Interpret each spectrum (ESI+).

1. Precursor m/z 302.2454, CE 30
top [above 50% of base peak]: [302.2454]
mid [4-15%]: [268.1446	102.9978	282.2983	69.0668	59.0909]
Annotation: The ion is C18H33NNaO+. This ion alone may not settle the call.

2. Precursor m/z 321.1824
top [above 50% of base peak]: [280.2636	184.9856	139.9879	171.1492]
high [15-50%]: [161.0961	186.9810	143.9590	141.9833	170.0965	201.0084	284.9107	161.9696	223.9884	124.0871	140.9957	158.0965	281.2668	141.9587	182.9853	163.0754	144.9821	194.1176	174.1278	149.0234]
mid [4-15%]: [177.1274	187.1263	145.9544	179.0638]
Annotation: Low-mass fragments fit 170.0965 C12H12N+, 161.0961 C11H13O+, 124.0871 C6H10N3+. Formula: undetermined. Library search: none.

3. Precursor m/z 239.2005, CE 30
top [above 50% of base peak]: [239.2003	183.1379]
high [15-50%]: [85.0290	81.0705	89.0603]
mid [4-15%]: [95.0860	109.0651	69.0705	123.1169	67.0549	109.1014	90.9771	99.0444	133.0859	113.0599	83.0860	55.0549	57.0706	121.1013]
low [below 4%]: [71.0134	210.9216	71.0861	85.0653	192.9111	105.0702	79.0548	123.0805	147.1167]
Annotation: Precursor loses C4H8 to 183.1379. Tentatively the lipid FA 11:2 ester of butanol (C15H26O2, [M+H]+).

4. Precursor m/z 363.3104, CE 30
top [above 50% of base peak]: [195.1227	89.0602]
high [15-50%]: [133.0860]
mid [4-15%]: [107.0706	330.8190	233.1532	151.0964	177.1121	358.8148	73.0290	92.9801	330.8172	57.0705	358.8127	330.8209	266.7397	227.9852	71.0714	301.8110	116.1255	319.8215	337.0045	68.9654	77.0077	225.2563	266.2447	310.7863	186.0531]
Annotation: Tentatively 3,6,9,12-Tetraoxatetracosan-1-ol, CCCCCCCCCCCCOCCOCCOCCOCCO or a related isomer (C20H42O5, [M+H]+). Likely class: Organooxygen compounds.
Possible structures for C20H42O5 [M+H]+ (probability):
  3,6,9,12-Tetraoxatetracosan-1-ol, CCCCCCCCCCCCOCCOCCOCCOCCO: 0.43
  none of these: 0.57

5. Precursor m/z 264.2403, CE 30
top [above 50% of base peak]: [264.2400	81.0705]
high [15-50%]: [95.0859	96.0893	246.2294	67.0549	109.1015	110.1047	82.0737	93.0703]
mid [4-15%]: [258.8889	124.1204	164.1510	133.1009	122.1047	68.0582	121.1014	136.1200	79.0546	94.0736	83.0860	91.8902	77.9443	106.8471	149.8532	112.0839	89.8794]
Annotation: Precursor loses H2O to 246.2294. The ion is C18H31O+. The selected precursor is its M+1 isotope peak.

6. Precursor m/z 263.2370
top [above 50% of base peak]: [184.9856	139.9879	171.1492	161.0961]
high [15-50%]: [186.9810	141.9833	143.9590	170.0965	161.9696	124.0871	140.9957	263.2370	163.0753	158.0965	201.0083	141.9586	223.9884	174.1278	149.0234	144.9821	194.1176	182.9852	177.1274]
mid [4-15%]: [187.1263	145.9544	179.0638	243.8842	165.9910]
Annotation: The ion is C18H31O+. A better scan would help confirm this. Much of the strong signal is not assigned to this ion.

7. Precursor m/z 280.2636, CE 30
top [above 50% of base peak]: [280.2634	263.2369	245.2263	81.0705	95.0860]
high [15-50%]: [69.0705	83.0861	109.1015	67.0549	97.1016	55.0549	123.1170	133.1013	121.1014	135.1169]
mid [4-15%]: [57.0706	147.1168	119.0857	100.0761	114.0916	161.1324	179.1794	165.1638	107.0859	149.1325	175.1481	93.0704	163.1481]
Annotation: Precursor loses NH3 to 263.2369, H2O + NH3 to 245.2263. Tentatively the lipid FA 18:2 amide (C18H33NO, [M+H]+).

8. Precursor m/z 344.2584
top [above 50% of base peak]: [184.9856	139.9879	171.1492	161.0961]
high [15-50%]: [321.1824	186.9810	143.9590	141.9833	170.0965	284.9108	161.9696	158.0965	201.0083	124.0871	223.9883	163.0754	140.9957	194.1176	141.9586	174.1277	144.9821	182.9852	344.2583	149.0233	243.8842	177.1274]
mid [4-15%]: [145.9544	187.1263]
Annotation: Low-mass fragments fit 170.0965 C12H12N+, 161.0961 C11H13O+, 158.0965 C11H12N+. Formula: undetermined. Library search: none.

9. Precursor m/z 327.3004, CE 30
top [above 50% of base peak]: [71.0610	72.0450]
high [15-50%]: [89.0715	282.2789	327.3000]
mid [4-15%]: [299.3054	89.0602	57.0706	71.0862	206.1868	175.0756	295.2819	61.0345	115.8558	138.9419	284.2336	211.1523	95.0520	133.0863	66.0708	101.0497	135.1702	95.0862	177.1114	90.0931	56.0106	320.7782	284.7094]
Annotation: Precursor loses CH3NO to 282.2789. Likely formula C19H38N2O2 ([M+H]+, ion C19H39N2O2+).
Possible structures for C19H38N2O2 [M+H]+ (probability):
  CCCCCCCCCCCCCCCC(=O)NCCNC=O (in silico): 0.07
  N-(3-amino-3-oxopropyl)hexadecanamide, CCCCCCCCCCCCCCCC(=O)NCCC(N)=O: 0.04
  none of these: 0.89

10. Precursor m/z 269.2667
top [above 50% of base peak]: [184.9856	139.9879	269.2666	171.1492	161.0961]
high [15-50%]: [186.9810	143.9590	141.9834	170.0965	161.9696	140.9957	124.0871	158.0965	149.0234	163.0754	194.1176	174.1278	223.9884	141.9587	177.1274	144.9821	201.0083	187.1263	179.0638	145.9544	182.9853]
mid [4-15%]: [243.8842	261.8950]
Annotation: Tentative composition C17H34NO+. The selected precursor is its M+1 isotope peak.

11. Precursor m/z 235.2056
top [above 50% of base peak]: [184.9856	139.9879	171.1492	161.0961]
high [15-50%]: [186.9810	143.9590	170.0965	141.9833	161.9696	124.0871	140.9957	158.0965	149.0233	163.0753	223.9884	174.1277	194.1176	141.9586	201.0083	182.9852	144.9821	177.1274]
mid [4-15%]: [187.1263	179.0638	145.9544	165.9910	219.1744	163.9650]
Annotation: The ion is C16H27O+. A better scan would help confirm this. Much of the strong signal is not assigned to this ion.

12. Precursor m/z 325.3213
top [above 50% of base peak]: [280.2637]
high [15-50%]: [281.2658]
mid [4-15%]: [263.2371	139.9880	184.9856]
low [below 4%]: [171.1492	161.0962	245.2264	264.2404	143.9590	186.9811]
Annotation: Precursor loses C2H7N to 280.2637. Tentative composition C20H41N2O+.

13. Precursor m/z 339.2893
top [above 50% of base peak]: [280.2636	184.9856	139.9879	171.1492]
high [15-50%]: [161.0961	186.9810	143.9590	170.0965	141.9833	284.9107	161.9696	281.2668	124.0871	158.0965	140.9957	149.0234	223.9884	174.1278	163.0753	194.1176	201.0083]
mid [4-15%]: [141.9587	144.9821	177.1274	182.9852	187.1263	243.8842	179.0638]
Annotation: Low-mass fragments fit 124.0871 C6H10N3+. Formula: undetermined. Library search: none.

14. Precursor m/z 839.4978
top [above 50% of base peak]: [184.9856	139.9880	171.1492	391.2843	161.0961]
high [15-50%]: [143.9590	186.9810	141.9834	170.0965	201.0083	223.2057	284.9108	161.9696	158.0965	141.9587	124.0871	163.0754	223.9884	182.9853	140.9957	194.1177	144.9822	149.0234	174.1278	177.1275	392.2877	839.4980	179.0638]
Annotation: Low-mass fragments fit 170.0965 C12H12N+, 161.0961 C11H13O+, 158.0965 C11H12N+. Formula: undetermined. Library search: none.

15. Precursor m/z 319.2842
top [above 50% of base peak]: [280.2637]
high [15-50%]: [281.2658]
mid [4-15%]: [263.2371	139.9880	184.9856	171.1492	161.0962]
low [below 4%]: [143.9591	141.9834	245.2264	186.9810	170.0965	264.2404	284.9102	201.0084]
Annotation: The ion is C18H39O4+. A better scan would help confirm this. Much of the strong signal is not assigned to this ion.
